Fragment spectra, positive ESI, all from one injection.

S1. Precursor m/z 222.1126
200.076 745
199.997 202
191.070 270 C11H11O3+
176.981 194
174.985 160
166.086 340 C9H12NO2+
126.091 428 C7H12NO+
120.081 1000 C8H10N+
83.086 282 C6H11+
55.055 163 C4H7+
Annotation?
[M+H]+ of C12H15NO3; a weak lead is 3-phenyl-2-(propanoylamino)propanoic acid, CCC(=O)NC(Cc1ccccc1)C(=O)O or something close to it. Estimated probability 0.52. Eluted at 3.1 min.
Candidates for C12H15NO3 [M+H]+, with the chance of each: 3-phenyl-2-(propanoylamino)propanoic acid, CCC(=O)NC(Cc1ccccc1)C(=O)O (0.19) | not listed (0.81)

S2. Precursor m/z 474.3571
474.359 230 C29H48NO4+ (precursor)
428.178 163
405.162 992
387.151 456
174.136 184
173.132 397 C13H17+
171.138 1000 C10H19O2+
145.101 167 C11H13+
131.085 214 C10H11+
117.070 157 C9H9+
Which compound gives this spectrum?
Tentative composition C29H48NO4+. This ion alone may not settle the call. Estimated probability 0.68. Eluted at 5.3 min.

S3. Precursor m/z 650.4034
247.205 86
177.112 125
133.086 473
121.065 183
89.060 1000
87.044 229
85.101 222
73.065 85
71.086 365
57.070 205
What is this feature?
Small ions: 121.065 C8H9O+, 89.060 C4H9O2+, 87.044 C4H7O2+, 85.101 C6H13+, 73.065 C4H9O+, 71.086 C5H11+, 57.070 C4H9+. Commonly read as 89.060 (polyethylene glycol unit), though other structures fit. Eluted at 6.6 min.

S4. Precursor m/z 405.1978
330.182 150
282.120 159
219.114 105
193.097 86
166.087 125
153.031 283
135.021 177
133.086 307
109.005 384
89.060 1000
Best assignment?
Small ions: 166.087 C9H12NO2+, 89.060 C4H9O2+. Commonly read as 89.060 (polyethylene glycol unit), though other structures fit. Eluted at 2.9 min.

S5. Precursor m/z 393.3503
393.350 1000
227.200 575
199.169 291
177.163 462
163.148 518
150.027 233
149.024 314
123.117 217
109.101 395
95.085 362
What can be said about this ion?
Small ions: 163.148 C12H19+, 123.117 C9H15+, 109.101 C8H13+, 95.085 C7H11+. Eluted at 7.9 min.

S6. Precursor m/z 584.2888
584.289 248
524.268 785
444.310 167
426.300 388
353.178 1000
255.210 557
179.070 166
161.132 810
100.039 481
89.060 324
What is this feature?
Tentative formulas, best first: C29H46NO9S+, score 0.27. Neutral losses: C2H4O2 to 524.268. Small ions: 161.132 C12H17+, 100.039 C4H6NO2+, 89.060 C4H9O2+. Commonly read as 89.060 (polyethylene glycol unit), though other structures fit. Eluted at 4.0 min.

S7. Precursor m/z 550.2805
533.274 148
532.270 1000 C27H43NNaO6S+
412.322 53
255.211 50 C19H27+
133.086 140
128.071 351 C6H10NO2+
120.957 48
100.076 59 C5H10NO+
89.060 253
87.044 196 C4H7O2+
What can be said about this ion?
Tentative composition C27H45NNaO7S+. Estimated probability 0.65. Eluted at 3.3 min.

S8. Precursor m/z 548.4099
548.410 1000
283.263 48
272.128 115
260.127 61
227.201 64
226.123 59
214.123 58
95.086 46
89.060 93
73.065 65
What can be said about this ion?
Small ions: 95.086 C7H11+, 89.060 C4H9O2+, 73.065 C4H9O+. Commonly read as 89.060 (polyethylene glycol unit), though other structures fit. Eluted at 8.0 min.

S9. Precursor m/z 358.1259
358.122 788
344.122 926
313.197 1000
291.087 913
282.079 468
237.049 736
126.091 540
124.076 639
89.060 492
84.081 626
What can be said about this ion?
Small ions: 126.091 C7H12NO+, 124.076 C7H10NO+, 89.060 C4H9O2+, 84.081 C5H10N+. Commonly read as 89.060 (polyethylene glycol unit), 84.081 (lysine or pipecolate immonium), though other structures fit. Eluted at 4.0 min.

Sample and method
Organism: Homo sapiens
Instrument: Q Exactive
Study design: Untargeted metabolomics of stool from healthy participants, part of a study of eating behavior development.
Clinical group: healthy
Method: C18 RP-UHPLC, Q Exactive, positive mode
Material: stool
Extract: ethanol-water (9:1)
Title: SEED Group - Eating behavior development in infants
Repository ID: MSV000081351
